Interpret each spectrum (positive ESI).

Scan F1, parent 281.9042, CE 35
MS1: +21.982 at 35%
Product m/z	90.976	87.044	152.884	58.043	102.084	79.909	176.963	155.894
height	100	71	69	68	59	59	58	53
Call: Reads as inorganic or metal-containing ion. Confidence 0.65. RT 10.7 min.

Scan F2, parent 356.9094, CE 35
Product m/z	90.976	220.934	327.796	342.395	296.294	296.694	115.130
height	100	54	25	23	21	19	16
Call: Reads as inorganic or metal-containing ion. Confidence 0.65. RT 10.7 min.

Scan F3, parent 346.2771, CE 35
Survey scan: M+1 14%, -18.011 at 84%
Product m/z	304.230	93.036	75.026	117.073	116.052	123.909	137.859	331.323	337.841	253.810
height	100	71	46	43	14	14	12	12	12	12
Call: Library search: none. Candidate ion formulas, none certain: C19H40NO2S+ (score 0.18, explains 67%). Precursor loses C3H6 to 304.230. RT 10.7 min.

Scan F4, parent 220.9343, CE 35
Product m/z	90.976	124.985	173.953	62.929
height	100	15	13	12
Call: Reads as inorganic or metal-containing ion. Confidence 0.65. RT 10.7 min.

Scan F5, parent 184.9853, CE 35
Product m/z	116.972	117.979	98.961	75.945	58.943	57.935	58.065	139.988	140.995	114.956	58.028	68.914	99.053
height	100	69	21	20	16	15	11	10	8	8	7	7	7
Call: Reads as inorganic or metal-containing ion. Confidence 0.80. RT 10.7 min.

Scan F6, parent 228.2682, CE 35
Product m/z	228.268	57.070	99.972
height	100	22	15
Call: Best ion formula, uncertain: C15H34N+. This scan alone may not settle the call. Confidence 0.88. The spectrum may be mixed. RT 10.7 min.
Peak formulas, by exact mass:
- 57.070: C4H9+
- 228.268: C15H34N+ (precursor)

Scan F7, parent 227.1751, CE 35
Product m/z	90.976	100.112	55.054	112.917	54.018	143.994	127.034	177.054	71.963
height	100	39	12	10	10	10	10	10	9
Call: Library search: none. Formula: undetermined. The spectrum may be mixed. RT 10.7 min.

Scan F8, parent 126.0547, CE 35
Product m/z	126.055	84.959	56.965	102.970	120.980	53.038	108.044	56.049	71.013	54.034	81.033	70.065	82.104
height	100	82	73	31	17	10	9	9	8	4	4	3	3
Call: Composition C6H8NO2+; not identified further. This scan alone may not settle the call. Much of the strong signal is not assigned to this ion. The spectrum may be mixed. RT 10.7 min.

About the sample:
Instrument: Obitrap ID-X Tribrid
This injection: method: HILIC, positive ESI, metabolomics; run type: blank
Dataset: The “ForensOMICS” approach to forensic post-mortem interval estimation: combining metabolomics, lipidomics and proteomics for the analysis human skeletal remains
